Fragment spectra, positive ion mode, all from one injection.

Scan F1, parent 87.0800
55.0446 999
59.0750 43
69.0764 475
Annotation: The ion is C5H11O+. This scan alone may not settle the call. Some main peaks are unassigned, so the spectrum may be mixed. It comes off at 14.0 min.

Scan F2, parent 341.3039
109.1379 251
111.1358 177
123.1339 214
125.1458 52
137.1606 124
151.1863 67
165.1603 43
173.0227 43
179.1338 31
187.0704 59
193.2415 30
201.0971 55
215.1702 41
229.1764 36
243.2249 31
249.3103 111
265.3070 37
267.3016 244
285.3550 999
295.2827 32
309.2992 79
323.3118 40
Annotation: Best ion formula, uncertain: C21H41O3+. This scan alone may not settle the call. Some main peaks are unassigned, so the spectrum may be mixed. It comes off at 14.0 min.

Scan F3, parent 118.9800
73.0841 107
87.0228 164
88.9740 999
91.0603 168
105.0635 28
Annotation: Likely inorganic or metal-containing ion. This scan alone may not settle the call. Estimated probability 0.78. It comes off at 13.9 min.

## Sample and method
Organism or sample type: Homo sapiens
Instrument: LTQ Orbitrap Velos (Thermo Scientific)
Material: maternal plasma
Dataset: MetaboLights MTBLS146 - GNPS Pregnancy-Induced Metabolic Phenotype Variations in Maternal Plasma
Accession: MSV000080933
